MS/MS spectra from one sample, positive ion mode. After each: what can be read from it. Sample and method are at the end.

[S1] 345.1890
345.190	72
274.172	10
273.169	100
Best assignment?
[M+Na]+ of C15H30O7; a weak lead is CCCCOCCOCCOCCOCCOCCC(=O)O or something close to it. Elutes at 3.8 min.
Possible structures for C15H30O7 [M+Na]+ (probability): CCCCOCCOCCOCCOCCOCCC(=O)O, p=0.41; something else, p=0.59

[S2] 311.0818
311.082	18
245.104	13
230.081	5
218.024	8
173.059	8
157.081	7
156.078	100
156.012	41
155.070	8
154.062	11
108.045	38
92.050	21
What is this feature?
Likely Sulfadimethoxine, COc1cc(NS(=O)(=O)c2ccc(N)cc2)nc(OC)n1 (C12H14N4O4S, [M+H]+). Class: Benzene and substituted derivatives. Elutes at 3.8 min.
Possible structures for C12H14N4O4S [M+H]+ (probability): Sulfadimethoxine, COc1cc(NS(=O)(=O)c2ccc(N)cc2)nc(OC)n1, p=0.79; sulphamoprine, COc1cc(OC)nc(NS(=O)(=O)c2ccc(N)cc2)n1, p=0.09; Sulfadoxine, COc1ncnc(NS(=O)(=O)c2ccc(N)cc2)c1OC, p=0.05; something else, p=0.07
Annotated peaks: 92.050: C6H6N+ (piece *c1ccc(N)cc1); 108.045: C6H6NO+; 154.062: C6H8N3O2+ (piece *Nc1cc(OC)nc(OC)n1); 156.012: C6H6NO2S+ (piece *S(=O)(=O)c1ccc(N)cc1); 156.078: C6H10N3O2+ (piece *Nc1cc(OC)nc(OC)n1); 218.024: C6H8N3O4S+ (piece *S(=O)(=O)Nc1cc(OC)nc(OC)n1); 245.104: C12H13N4O2+; 311.082: C12H15N4O4S+ (precursor)

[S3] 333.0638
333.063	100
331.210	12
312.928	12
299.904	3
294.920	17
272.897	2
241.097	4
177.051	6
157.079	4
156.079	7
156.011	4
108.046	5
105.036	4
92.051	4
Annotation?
Composition C12H14N4NaO4S+; not identified further. Elutes at 3.8 min.

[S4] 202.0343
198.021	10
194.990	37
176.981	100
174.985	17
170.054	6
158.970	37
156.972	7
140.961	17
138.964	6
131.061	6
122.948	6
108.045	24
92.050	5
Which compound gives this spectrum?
Likely inorganic or metal-containing ion. Elutes at 3.9 min.

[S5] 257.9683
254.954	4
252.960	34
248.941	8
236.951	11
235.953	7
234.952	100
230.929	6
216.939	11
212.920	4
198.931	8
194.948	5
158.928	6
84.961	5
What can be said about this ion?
Likely inorganic or metal-containing ion. Elutes at 3.9 min.

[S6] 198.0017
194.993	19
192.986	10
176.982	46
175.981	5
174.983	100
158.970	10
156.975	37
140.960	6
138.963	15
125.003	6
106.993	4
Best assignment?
Likely inorganic or metal-containing ion. Elutes at 3.9 min.

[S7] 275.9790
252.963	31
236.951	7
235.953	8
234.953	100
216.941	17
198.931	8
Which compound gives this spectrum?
Likely inorganic or metal-containing ion. Elutes at 3.9 min.

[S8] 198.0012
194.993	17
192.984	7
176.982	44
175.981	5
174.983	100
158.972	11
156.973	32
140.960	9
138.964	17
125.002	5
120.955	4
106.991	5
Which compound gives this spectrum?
Likely inorganic or metal-containing ion. Elutes at 3.9 min.

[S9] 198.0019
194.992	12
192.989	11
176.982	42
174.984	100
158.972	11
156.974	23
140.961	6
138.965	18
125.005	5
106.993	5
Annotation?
Likely inorganic or metal-containing ion. Elutes at 4.0 min.

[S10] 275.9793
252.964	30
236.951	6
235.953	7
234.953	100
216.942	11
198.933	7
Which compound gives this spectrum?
Likely inorganic or metal-containing ion. Elutes at 4.1 min.

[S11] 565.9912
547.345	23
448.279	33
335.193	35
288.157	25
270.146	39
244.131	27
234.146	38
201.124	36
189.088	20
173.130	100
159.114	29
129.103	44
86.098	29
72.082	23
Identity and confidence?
Low-mass fragments fit 86.098 C5H12N+, 72.082 C4H10N+. Elutes at 4.2 min.

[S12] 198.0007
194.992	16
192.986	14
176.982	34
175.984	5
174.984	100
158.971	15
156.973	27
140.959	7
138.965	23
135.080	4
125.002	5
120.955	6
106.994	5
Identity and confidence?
Likely inorganic or metal-containing ion. Elutes at 4.2 min.

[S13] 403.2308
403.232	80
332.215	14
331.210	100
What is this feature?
Ion C18H36NaO8+, likely [M+Na]+ of C18H36O8; structure open. Elutes at 4.2 min.
Possible structures for C18H36O8 [M+Na]+ (probability): CC(O)COC(C)COC(C)COC(C)COC(C)COCCC(=O)O, p=0.30; CCC(C)COCCOCCOCCOCCOCCOCCC(=O)O, p=0.12; CC(O)COC(C)COC(C)COC(C)COC(C)COC(C)C(=O)O (in silico), p=0.03; something else, p=0.55

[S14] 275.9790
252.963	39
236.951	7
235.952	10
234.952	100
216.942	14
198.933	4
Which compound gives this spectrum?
Likely inorganic or metal-containing ion. Elutes at 4.3 min.

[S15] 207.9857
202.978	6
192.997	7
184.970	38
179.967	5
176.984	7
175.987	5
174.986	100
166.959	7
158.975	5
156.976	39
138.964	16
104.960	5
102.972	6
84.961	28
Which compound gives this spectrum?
Likely inorganic or metal-containing ion. Elutes at 4.4 min.

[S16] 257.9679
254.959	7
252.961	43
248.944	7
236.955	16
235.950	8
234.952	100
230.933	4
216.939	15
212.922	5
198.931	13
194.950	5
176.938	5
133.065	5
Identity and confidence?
Likely inorganic or metal-containing ion. Elutes at 4.4 min.

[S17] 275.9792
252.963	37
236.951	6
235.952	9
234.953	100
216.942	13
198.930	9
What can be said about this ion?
Likely inorganic or metal-containing ion. Elutes at 4.5 min.

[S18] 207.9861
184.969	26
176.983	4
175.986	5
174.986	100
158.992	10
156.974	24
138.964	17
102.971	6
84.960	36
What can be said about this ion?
Likely inorganic or metal-containing ion. Elutes at 4.5 min.

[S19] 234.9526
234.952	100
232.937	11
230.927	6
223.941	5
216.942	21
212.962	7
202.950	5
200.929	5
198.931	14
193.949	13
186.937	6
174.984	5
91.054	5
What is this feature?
Likely inorganic or metal-containing ion. Elutes at 4.5 min.

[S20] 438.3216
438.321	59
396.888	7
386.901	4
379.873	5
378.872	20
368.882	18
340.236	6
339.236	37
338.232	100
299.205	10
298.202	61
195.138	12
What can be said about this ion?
Tentative formulas, best first: C25H44NO5+, score 0.53. Assuming C25H44NO5+: assigned ions: 338.232 C19H32NO4+, 298.202 C16H28NO4+, 195.138 C12H19O2+. Elutes at 4.6 min.

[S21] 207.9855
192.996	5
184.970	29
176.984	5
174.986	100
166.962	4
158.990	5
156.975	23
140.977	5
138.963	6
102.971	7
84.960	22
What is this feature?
Likely inorganic or metal-containing ion. Elutes at 4.6 min.

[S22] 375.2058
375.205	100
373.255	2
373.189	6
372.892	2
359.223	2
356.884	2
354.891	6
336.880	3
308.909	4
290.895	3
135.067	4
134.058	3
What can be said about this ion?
Best ion formula, uncertain: C24H27N2O2+. This scan alone may not settle the call. Elutes at 4.7 min.

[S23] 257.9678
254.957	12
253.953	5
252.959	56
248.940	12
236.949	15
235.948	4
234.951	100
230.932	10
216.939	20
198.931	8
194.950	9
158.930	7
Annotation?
Likely inorganic or metal-containing ion. Elutes at 4.7 min.

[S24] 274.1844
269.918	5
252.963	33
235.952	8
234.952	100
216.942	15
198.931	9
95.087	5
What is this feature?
Likely inorganic or metal-containing ion. Elutes at 4.7 min.

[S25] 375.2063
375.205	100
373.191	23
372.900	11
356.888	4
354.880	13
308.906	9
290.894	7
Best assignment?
Best ion formula, uncertain: C24H27N2O2+. This scan alone may not settle the call. Elutes at 4.7 min.

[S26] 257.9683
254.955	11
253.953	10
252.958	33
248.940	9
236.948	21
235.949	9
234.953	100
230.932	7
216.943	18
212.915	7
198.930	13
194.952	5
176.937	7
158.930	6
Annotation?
Likely inorganic or metal-containing ion. Elutes at 4.7 min.

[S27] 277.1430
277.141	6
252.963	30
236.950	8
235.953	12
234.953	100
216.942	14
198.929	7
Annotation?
Likely inorganic or metal-containing ion. Elutes at 5.0 min.

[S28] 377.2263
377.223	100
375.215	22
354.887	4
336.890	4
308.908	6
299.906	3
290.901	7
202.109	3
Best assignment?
Best ion formula, uncertain: C24H29N2O2+. This scan alone may not settle the call. Elutes at 5.1 min.

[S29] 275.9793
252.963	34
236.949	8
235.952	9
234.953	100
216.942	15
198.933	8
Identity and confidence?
Likely inorganic or metal-containing ion. Elutes at 5.1 min.

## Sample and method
Organism: Mus musculus
Acquired on: impact
Preparation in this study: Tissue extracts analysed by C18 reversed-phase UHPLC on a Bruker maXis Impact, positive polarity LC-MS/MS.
Sample: method: C18 RP-UHPLC positive maXis Impact; material: cervix; treatment: Trichomonas colonization
